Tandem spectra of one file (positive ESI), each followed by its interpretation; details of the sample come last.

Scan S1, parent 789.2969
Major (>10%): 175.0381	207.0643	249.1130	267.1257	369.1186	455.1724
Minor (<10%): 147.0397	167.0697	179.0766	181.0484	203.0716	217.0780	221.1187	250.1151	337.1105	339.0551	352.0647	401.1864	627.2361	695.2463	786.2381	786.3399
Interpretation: C39H49O17+; most likely C39H48O17 as [M+H]+. No structure assigned. (p = 0.75). It comes off at 224 s.
Peak formulas, by exact mass: 167.0697 = C9H11O3+; 175.0381 = C10H7O3+; 181.0484 = C9H9O4+; 203.0716 = C12H11O3+; 207.0643 = C11H11O4+; 221.1187 = C13H17O3+; 249.1130 = C14H17O4+; 337.1105 = C13H21O10+; 339.0551 = C11H15O12+; 369.1186 = C17H21O9+; 401.1864 = C30H25O+
Ranked candidates for C39H48O17 [M+H]+: COc1cc(C=CC(=O)OCC2OC(OCC3C(CO)Cc4cc(OC)c(O)c(OC)c4C3c3cc(OC)c(O)c(OC)c3)C(O)C(O)C2O)cc(OC)c1O 38%; COc1cc(C=CC(=O)OCC2OC(OCC3C(OC)Cc4cc(OC)c(O)c(OC)c4C3c3cc(OC)c(O)c(OC)c3)C(O)C(O)C2O)cc(OC)c1O 9%; COc1cc(C=CC(=O)OCC2OC(OCC3C(Cc4cc(OC)c(O)c(OC)c4)COC3c3cc(OC)c(O)c(OC)c3)C(O)C(O)C2O)cc(OC)c1O 8%; something else 45%

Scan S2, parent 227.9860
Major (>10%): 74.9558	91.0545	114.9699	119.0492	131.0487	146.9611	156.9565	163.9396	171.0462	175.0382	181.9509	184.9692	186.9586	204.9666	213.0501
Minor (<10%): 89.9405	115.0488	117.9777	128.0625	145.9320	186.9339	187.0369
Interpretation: Reads as inorganic or metal-containing ion. A better scan would help confirm this. (p = 0.78). It comes off at 900 s.

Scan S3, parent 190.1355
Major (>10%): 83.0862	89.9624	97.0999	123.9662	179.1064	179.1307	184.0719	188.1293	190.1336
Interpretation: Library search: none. No formula scored well. Low-mass fragments fit 97.0999 C7H13+, 83.0862 C6H11+. It comes off at 564 s.

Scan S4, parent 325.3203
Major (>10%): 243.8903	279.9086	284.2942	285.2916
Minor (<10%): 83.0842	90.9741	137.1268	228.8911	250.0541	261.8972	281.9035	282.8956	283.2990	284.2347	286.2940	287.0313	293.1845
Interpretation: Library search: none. Ranked ion formulas (unconfirmed): C20H41N2O+ 0.21. It comes off at 695 s.

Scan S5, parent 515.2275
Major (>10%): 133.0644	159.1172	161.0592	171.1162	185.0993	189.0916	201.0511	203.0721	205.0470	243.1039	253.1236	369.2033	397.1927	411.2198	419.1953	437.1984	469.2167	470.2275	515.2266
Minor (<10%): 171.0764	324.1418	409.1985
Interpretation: Best ion formula, uncertain: C28H35O9+. It comes off at 318 s.

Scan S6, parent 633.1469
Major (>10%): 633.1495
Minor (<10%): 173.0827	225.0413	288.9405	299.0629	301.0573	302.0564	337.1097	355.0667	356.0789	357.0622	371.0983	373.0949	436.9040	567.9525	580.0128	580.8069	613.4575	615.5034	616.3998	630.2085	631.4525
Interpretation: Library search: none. No formula scored well. It comes off at 668 s.

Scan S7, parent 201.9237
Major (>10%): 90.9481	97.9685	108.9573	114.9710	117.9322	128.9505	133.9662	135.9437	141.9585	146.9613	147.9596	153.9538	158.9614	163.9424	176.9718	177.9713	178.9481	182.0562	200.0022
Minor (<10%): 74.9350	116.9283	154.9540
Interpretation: Reads as inorganic or metal-containing ion. (p = 0.80). It comes off at 900 s.

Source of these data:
Species: Citrus sinensis
MS platform: maXis 4G
Preparation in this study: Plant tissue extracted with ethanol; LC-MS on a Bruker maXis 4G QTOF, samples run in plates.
Sample metadata: hlb disease rating: 3.5; genotype: rootstock: Sour Orange; strain: Parson Brown; health: Sick; material: Budwood
Data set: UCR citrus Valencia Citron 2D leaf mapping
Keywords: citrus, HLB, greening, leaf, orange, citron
